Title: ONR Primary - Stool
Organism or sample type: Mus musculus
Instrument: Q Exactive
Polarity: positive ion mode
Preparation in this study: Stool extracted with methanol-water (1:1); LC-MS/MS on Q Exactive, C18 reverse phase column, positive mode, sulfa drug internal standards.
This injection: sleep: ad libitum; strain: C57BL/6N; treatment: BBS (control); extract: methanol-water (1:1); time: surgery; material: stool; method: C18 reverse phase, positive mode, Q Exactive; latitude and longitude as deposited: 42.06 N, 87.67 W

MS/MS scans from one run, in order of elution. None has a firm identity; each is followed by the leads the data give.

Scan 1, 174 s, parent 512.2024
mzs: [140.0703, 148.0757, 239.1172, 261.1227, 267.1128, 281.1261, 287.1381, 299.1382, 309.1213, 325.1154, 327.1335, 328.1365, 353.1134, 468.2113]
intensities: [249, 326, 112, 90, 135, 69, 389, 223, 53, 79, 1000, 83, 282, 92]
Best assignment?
Tentative composition C26H30N3O8+.
Annotated peaks: 140.0703: C7H10NO2+ | 148.0757: C9H10NO+ | 239.1172: C15H15N2O+ | 261.1227: C14H17N2O3+ | 267.1128: C16H15N2O2+ | 287.1381: C16H19N2O3+ | 299.1382: C17H19N2O3+ | 327.1335: C18H19N2O4+ | 353.1134: C19H17N2O5+ | 468.2113: C25H30N3O6+

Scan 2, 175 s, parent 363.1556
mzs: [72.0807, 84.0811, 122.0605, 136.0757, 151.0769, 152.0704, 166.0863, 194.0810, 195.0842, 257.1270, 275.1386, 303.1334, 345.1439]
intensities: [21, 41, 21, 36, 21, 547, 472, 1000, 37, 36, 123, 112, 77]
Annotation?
Tentative composition C18H23N2O6+.
Annotated peaks: 84.0811: C5H10N+ | 152.0704: C8H10NO2+ | 166.0863: C9H12NO2+ | 194.0810: C10H12NO3+ | 275.1386: C15H19N2O3+ | 303.1334: C16H19N2O4+ | 345.1439: C18H21N2O5+

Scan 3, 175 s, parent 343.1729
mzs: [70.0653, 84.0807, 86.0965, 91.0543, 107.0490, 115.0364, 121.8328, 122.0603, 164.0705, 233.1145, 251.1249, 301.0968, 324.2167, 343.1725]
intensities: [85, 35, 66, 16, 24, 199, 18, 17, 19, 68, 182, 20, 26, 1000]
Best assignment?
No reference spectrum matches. No confident formula. Low-mass fragments fit 122.0603 C7H8NO+, 107.0490 C7H7O+, 91.0543 C7H7+, 86.0965 C5H12N+, 84.0807 C5H10N+, 70.0653 C4H8N+. Commonly read as 86.0965 (leucine or isoleucine immonium), 84.0807 (lysine or pipecolate immonium), 70.0653 (proline immonium), though other structures fit.

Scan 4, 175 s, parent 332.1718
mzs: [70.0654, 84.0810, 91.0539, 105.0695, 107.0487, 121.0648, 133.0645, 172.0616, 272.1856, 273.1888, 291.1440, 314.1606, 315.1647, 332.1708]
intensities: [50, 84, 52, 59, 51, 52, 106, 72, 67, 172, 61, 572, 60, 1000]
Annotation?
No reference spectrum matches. No confident formula. Neutral losses: H2O to 314.1606. Low-mass fragments fit 172.0616 C8H6N5+, 121.0648 C8H9O+, 105.0695 C8H9+, 91.0539 C7H7+, 84.0810 C5H10N+, 70.0654 C4H8N+.

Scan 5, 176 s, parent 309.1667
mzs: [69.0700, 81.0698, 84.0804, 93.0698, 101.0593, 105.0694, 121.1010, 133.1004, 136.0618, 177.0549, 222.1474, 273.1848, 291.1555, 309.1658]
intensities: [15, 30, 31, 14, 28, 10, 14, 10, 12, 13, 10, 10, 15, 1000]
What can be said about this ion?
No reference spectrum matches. Tentative formulas, best first: C13H21N6O3+, score 0.81. Under C13H21N6O3+: assigned ions: 291.1555 C13H19N6O2+, 136.0618 C5H6N5+, 121.1010 C9H13+, 105.0694 C8H9+, 101.0593 C5H9O2+, 93.0698 C7H9+, 84.0804 C5H10N+, 81.0698 C6H9+, 69.0700 C5H9+. Neutral losses: H2O to 291.1555.

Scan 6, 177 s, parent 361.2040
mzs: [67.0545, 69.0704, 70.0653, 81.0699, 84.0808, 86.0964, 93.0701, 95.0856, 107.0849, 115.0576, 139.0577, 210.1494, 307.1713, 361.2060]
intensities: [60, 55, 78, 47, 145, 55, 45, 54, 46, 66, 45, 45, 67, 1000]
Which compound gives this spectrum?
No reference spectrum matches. No confident formula. Low-mass fragments fit 107.0849 C8H11+, 95.0856 C7H11+, 93.0701 C7H9+, 86.0964 C5H12N+, 84.0808 C5H10N+, 81.0699 C6H9+, 70.0653 C4H8N+, 69.0704 C5H9+, 67.0545 C5H7+. Commonly read as 86.0964 (leucine or isoleucine immonium), 84.0808 (lysine or pipecolate immonium), 70.0653 (proline immonium), though other structures fit.

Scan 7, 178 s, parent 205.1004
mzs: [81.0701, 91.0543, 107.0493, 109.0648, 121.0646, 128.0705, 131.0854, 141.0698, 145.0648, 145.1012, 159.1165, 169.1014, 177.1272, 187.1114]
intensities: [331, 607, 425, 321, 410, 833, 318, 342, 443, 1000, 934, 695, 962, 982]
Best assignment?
Tentative composition C8H17N2O2S+. This scan alone may not settle the call.

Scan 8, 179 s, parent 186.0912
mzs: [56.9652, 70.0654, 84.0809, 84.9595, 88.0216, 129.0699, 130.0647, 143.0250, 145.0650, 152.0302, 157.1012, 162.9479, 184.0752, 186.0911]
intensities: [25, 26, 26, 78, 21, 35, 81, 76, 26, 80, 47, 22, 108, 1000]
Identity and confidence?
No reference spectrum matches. No confident formula. Low-mass fragments fit 130.0647 C9H8N+, 129.0699 C10H9+. Commonly read as 130.0647 (indole methylene), though other structures fit.

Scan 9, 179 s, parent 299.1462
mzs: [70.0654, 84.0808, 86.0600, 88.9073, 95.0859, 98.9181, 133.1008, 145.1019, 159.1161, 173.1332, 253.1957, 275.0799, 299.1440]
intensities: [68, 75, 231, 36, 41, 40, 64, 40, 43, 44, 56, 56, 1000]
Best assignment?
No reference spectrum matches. No confident formula. Low-mass fragments fit 159.1161 C12H15+, 133.1008 C10H13+, 95.0859 C7H11+, 86.0600 C4H8NO+, 84.0808 C5H10N+, 70.0654 C4H8N+. Commonly read as 84.0808 (lysine or pipecolate immonium), 70.0654 (proline immonium), though other structures fit.

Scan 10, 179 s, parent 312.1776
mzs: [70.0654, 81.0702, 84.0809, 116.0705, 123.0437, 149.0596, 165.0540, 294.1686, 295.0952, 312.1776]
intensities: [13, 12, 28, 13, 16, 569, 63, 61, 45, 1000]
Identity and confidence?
Tentative composition C14H27NNaO5+. Another ion of the same compound would help confirm this.
Annotated peaks: 84.0809: C5H10N+ | 149.0596: C9H9O2+ | 165.0540: C9H9O3+ | 294.1686: C14H25NNaO4+ | 312.1776: precursor

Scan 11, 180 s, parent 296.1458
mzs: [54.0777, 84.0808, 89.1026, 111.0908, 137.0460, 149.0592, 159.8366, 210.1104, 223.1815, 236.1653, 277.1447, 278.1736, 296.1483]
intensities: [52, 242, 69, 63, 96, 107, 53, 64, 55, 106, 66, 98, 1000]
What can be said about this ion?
Tentative composition C19H22NS+. This scan alone may not settle the call.

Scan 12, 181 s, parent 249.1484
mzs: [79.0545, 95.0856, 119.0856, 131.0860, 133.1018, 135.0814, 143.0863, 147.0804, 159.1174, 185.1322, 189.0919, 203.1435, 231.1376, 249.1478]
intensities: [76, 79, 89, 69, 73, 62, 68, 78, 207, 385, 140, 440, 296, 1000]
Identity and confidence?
Likely formula C15H20O3 ([M+H]+, ion C15H21O3+). This scan alone may not settle the call.
Annotated peaks: 79.0545: C6H7+ | 95.0856: C7H11+ | 119.0856: C9H11+ | 131.0860: C10H11+ | 133.1018: C10H13+ | 135.0814: C9H11O+ | 143.0863: C11H11+ | 147.0804: C10H11O+ | 159.1174: C12H15+ | 185.1322: C14H17+ | 189.0919: C12H13O2+ | 203.1435: C14H19O+ | 231.1376: C15H19O2+ | 249.1478: precursor

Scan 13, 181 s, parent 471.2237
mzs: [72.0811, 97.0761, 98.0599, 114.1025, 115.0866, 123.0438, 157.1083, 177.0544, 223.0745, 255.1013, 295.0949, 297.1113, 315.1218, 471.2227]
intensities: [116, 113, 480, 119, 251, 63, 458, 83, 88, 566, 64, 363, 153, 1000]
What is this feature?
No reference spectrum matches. Tentative formulas, best first: C24H31N4O6+, score 0.09. Low-mass fragments fit 157.1083 C6H13N4O+, 123.0438 C7H7O2+, 115.0866 C5H11N2O+, 114.1025 C5H12N3+, 98.0599 C5H8NO+, 97.0761 C5H9N2+, 72.0811 C4H10N+.

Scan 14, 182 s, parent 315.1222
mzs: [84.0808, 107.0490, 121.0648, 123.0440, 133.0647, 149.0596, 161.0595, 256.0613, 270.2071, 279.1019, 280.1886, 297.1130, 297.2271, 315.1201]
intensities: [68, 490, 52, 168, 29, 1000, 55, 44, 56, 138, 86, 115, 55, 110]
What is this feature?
Likely formula C18H18O5 ([M+H]+, ion C18H19O5+).
Chance of each structure for C18H18O5 [M+H]+: 0.23 4-Hydroxyenterolactone, O=C1OCC(Cc2cccc(O)c2)C1Cc1ccc(O)c(O)c1 | 0.20 4'-Hydroxyenterolactone, O=C1OCC(Cc2ccc(O)c(O)c2)C1Cc1cccc(O)c1 | 0.06 5-Hydroxyenterolactone, O=C1OCC(Cc2cccc(O)c2)C1Cc1cc(O)cc(O)c1 | 0.05 2'-Hydroxyenterolactone, O=C1OCC(Cc2cccc(O)c2O)C1Cc1cccc(O)c1 | 0.46 not listed
Annotated peaks: 107.0490: C7H7O+ | 121.0648: C8H9O+ | 123.0440: C7H7O2+ | 149.0596: C9H9O2+ | 161.0595: C10H9O2+ | 279.1019: C18H15O3+ | 297.1130: C18H17O4+ | 315.1201: precursor

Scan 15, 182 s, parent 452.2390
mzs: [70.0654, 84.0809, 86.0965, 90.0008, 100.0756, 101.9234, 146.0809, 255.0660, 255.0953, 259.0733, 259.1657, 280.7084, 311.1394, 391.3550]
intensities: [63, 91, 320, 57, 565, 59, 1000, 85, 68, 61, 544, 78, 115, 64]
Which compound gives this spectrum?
Likely formula C22H33N3O7 ([M+H]+, ion C22H34N3O7+).
Annotated peaks: 70.0654: C4H8N+ | 84.0809: C5H10N+ | 86.0965: C5H12N+ | 100.0756: C5H10NO+ | 146.0809: C6H12NO3+ | 259.1657: C12H23N2O4+

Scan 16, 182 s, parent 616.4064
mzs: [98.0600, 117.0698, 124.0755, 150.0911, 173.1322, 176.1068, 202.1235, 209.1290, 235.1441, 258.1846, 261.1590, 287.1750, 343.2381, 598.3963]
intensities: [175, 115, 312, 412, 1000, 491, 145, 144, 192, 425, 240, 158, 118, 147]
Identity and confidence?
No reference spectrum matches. No confident formula. Neutral losses: H2O to 598.3963. Low-mass fragments fit 173.1322 C13H17+, 150.0911 C9H12NO+, 124.0755 C7H10NO+, 117.0698 C9H9+, 98.0600 C5H8NO+.

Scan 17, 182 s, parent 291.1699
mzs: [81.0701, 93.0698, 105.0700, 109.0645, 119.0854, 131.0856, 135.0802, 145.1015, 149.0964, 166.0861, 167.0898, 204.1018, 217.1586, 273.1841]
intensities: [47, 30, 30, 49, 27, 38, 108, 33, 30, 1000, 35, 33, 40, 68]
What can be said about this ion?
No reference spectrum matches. Tentative formulas, best first: C16H23N2O3+, score 0.60. If right, neutral C16H22N2O3, [M+H]+. Under C16H23N2O3+: fragments: 166.0861 C9H12NO2+, 135.0802 C9H11O+, 109.0645 C7H9O+, 81.0701 C6H9+.

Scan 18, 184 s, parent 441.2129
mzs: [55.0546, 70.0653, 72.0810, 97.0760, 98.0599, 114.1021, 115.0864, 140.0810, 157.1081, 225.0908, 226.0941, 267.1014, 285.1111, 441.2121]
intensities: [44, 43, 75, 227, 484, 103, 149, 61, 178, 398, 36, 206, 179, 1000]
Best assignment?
Likely formula C23H28N4O5 ([M+H]+, ion C23H29N4O5+).
Chance of each structure for C23H28N4O5 [M+H]+: 0.13 N=C(N)NCCCCNC(=O)C1c2cc(CCC(=O)O)ccc2OC1c1ccc(O)cc1 (in silico) | 0.03 N=C(N)NCCCCNC(=O)C1C(c2ccc(O)cc2)C(C(=O)O)C1c1ccc(O)cc1 (in silico) | 0.84 not listed
Annotated peaks: 55.0546: C4H7+ | 70.0653: C4H8N+ | 72.0810: C4H10N+ | 97.0760: C5H9N2+ | 98.0599: C5H8NO+ | 114.1021: C5H12N3+ | 115.0864: C5H11N2O+ | 140.0810: C6H10N3O+ | 157.1081: C6H13N4O+ | 225.0908: C15H13O2+ | 267.1014: C17H15O3+ | 285.1111: C17H17O4+ | 441.2121: precursor

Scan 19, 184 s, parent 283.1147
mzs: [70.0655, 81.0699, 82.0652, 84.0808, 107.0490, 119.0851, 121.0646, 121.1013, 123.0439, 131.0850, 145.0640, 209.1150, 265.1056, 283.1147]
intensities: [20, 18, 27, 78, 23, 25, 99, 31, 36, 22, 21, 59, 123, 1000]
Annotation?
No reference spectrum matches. No confident formula. Neutral losses: C2H2O3 to 209.1150. Low-mass fragments fit 131.0850 C10H11+, 121.1013 C9H13+, 121.0646 C8H9O+, 119.0851 C9H11+, 107.0490 C7H7O+, 84.0808 C5H10N+, 82.0652 C5H8N+, 81.0699 C6H9+, 70.0655 C4H8N+. Commonly read as 84.0808 (lysine or pipecolate immonium), 70.0655 (proline immonium), though other structures fit.

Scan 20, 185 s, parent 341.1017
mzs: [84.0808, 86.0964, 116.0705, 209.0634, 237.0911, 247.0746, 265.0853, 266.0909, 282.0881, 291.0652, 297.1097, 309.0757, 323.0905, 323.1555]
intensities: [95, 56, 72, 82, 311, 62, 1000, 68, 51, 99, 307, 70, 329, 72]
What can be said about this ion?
Likely formula C19H16O6 ([M+H]+, ion C19H17O6+).
Annotated peaks: 237.0911: C16H13O2+ | 247.0746: C17H11O2+ | 265.0853: C17H13O3+ | 291.0652: C18H11O4+ | 309.0757: C18H13O5+ | 323.0905: C19H15O5+

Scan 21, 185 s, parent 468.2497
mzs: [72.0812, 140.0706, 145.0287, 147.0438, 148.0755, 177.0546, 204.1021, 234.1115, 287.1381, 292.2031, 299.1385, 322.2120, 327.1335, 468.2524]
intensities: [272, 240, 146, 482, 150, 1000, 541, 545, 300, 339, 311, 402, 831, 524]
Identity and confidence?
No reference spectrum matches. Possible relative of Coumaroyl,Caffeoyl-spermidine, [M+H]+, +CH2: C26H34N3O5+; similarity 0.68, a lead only. No confident formula. Low-mass fragments fit 140.0706 C7H10NO2+, 72.0812 C4H10N+.

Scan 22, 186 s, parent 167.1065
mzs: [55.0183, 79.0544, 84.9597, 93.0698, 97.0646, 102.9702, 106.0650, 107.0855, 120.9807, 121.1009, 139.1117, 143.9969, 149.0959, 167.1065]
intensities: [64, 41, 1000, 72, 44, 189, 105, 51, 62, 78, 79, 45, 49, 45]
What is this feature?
The ion is C10H15O2+. Some main peaks are unassigned, so the spectrum may be mixed.

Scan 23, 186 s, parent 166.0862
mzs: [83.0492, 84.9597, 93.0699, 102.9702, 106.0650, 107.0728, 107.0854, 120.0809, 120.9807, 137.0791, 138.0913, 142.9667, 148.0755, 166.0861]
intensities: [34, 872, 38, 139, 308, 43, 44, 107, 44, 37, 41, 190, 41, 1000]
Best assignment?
Likely formula C9H11NO2 ([M+H]+, ion C9H12NO2+).

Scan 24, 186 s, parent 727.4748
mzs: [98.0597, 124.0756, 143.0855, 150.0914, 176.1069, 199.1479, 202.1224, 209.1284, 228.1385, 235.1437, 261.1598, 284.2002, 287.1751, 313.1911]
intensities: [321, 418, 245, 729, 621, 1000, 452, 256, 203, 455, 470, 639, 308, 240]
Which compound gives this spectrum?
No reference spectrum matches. No confident formula. Low-mass fragments fit 150.0914 C9H12NO+, 143.0855 C11H11+, 124.0756 C7H10NO+, 98.0597 C5H8NO+.

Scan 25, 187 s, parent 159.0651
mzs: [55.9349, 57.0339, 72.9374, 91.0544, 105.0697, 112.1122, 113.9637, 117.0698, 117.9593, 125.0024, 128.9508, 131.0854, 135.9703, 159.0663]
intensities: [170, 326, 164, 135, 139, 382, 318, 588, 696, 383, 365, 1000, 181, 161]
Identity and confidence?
Tentative composition C7H11O4+. This scan alone may not settle the call.

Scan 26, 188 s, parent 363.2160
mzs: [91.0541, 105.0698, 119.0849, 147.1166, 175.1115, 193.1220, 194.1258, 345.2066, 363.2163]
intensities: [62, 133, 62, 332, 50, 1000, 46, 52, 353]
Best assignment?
Likely formula C21H30O5 ([M+H]+, ion C21H31O5+).
Annotated peaks: 91.0541: C7H7+ | 105.0698: C8H9+ | 119.0849: C9H11+ | 147.1166: C11H15+ | 175.1115: C12H15O+ | 193.1220: C12H17O2+ | 345.2066: C21H29O4+ | 363.2163: precursor

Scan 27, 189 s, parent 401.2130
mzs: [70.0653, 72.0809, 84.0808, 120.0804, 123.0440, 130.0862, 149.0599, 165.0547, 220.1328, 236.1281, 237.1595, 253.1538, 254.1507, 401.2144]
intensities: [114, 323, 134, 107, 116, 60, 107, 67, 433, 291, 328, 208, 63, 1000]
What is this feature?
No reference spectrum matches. Tentative formulas, best first: C15H33N2O10+, score 0.19. Low-mass fragments fit 130.0862 C6H12NO2+, 123.0440 C7H7O2+, 120.0804 C8H10N+, 84.0808 C5H10N+, 72.0809 C4H10N+, 70.0653 C4H8N+. Commonly read as 120.0804 (phenylalanine immonium), 84.0808 (lysine or pipecolate immonium), 70.0653 (proline immonium), though other structures fit.

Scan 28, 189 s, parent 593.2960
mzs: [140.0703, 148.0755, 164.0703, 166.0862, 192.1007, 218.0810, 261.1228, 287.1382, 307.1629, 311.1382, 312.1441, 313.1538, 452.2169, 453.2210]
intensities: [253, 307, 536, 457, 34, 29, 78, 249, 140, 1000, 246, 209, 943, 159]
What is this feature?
Likely formula C32H40N4O7 ([M+H]+, ion C32H41N4O7+). Likely class: Tetrapyrroles and derivatives.
Annotated peaks: 140.0703: C7H10NO2+ | 148.0755: C9H10NO+ | 164.0703: C9H10NO2+ | 166.0862: C9H12NO2+ | 261.1228: C14H17N2O3+ | 287.1382: C16H19N2O3+ | 311.1382: C18H19N2O3+ | 313.1538: C18H21N2O3+ | 452.2169: C25H30N3O5+

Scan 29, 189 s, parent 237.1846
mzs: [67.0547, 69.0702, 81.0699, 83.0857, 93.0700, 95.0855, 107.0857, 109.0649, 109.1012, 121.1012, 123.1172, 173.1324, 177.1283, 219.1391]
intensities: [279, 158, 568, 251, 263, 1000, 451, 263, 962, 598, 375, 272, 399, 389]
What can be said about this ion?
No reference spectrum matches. No confident formula. Low-mass fragments fit 123.1172 C9H15+, 121.1012 C9H13+, 109.1012 C8H13+, 109.0649 C7H9O+, 107.0857 C8H11+, 95.0855 C7H11+, 93.0700 C7H9+, 83.0857 C6H11+, 81.0699 C6H9+, 69.0702 C5H9+, 67.0547 C5H7+.
